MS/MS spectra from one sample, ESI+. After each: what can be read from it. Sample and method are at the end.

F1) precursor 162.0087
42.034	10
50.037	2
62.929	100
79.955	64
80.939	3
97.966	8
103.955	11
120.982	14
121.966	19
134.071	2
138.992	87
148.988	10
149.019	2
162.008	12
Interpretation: Likely inorganic or metal-containing ion. Confidence 0.80. Elutes at 7.6 min. Energy setting: 35.

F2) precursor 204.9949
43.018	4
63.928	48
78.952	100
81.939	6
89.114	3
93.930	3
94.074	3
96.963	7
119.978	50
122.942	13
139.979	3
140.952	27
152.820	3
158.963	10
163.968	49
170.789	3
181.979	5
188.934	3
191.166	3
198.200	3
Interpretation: Likely inorganic or metal-containing ion. Confidence 0.80. Elutes at 7.6 min. Energy setting: 35.

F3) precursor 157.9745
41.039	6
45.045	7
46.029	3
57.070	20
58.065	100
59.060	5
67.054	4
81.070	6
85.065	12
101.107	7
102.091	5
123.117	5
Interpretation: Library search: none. No formula scored well. The spectrum may be mixed. Elutes at 7.5 min. Energy setting: 35.

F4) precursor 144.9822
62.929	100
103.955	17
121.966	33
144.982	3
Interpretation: Likely inorganic or metal-containing ion. Confidence 0.80. Elutes at 7.6 min. Energy setting: 35.

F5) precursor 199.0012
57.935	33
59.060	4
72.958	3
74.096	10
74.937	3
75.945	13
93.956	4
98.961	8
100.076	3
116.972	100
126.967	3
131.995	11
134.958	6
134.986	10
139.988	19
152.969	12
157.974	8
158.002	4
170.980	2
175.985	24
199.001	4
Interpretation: Likely inorganic or metal-containing ion. Confidence 0.80. Elutes at 7.5 min. Energy setting: 35.

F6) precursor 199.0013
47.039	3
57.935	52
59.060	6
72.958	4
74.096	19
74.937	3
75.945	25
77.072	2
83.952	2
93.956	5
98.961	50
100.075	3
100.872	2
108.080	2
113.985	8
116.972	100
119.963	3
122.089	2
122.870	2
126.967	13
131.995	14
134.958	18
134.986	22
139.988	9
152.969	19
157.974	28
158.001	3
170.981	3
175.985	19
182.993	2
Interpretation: Likely inorganic or metal-containing ion. Confidence 0.80. Elutes at 7.6 min. Energy setting: 35.

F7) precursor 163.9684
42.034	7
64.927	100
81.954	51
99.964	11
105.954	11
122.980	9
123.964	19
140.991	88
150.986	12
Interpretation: Likely inorganic or metal-containing ion. Confidence 0.80. Elutes at 7.5 min. Energy setting: 35.

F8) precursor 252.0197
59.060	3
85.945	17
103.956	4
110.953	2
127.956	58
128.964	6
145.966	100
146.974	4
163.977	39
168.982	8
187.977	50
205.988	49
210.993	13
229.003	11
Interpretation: Likely inorganic or metal-containing ion. Confidence 0.80. Elutes at 7.6 min. Energy setting: 35.

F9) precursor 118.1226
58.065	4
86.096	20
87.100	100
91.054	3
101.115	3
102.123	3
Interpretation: Ion formula probably C6H16NO+. Some main peaks are unassigned, so the spectrum may be mixed. Elutes at 7.5 min. Energy setting: 35.

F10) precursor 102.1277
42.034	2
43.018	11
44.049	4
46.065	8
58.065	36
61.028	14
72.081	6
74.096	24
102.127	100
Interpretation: Likely Triethylamine, CCN(CC)CC (C6H15N, [M+H]+). Likely class: Organonitrogen compounds. Confidence 0.82. Elutes at 7.6 min. Energy setting: 35.
Structure candidates for C6H15N [M+H]+, most likely first: 82% Triethylamine, CCN(CC)CC | 18% not listed
Annotated peaks: 102.127 C6H16N+ (precursor) | 74.096 C4H12N+ loss of C2H4 | 72.081 C4H10N+ loss of C2H6 | 58.065 C3H8N+ loss of C3H8 | 46.065 C2H8N+ loss of C4H8 | 44.049 C2H6N+ loss of C4H10

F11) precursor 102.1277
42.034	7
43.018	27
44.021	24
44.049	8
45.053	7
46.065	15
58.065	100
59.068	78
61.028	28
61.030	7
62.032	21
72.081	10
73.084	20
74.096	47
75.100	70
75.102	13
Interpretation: Likely Triethylamine, CCN(CC)CC (C6H15N, [M+H]+). Some main peaks are unassigned, so the spectrum may be mixed. Elutes at 7.6 min. Energy setting: 35.

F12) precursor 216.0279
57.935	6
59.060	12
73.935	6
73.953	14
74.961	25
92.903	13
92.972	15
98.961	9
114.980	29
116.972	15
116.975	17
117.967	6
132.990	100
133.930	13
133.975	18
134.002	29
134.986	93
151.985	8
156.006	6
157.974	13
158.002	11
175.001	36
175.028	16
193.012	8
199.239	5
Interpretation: Likely inorganic or metal-containing ion. Confidence 0.80. Elutes at 7.5 min. Energy setting: 35.

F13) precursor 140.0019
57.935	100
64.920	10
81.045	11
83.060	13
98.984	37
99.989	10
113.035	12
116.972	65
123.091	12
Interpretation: Likely inorganic or metal-containing ion. Confidence 0.80. Elutes at 7.6 min. Energy setting: 35.

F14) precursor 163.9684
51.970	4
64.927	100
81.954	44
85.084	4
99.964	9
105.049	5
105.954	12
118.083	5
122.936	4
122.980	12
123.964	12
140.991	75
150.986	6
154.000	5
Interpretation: Likely inorganic or metal-containing ion. Confidence 0.80. The spectrum may be mixed. Elutes at 7.6 min. Energy setting: 35.

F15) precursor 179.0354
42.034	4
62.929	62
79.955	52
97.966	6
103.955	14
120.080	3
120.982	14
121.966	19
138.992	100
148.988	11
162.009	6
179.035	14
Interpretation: Likely inorganic or metal-containing ion. A better scan would help confirm this. Confidence 0.78. Elutes at 7.6 min. Energy setting: 35.

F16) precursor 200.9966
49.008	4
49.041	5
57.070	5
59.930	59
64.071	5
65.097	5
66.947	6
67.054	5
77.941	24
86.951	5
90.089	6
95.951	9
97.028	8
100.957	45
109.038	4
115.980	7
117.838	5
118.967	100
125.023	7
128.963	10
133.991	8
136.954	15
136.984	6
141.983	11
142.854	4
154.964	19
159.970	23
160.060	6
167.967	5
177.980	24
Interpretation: Likely inorganic or metal-containing ion. Confidence 0.80. Elutes at 7.5 min. Energy setting: 35.

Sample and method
Organism: Homo sapiens
Mass spectrometer: Thermo Orbitrap Fusion Lumos Tribrid
Treatment: rapamycin (mTOR inhibitor)
Method: HILIC positive mode
Health: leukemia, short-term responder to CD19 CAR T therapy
Material: CAR-T cells
Sample: outcome: Short term responders
Study: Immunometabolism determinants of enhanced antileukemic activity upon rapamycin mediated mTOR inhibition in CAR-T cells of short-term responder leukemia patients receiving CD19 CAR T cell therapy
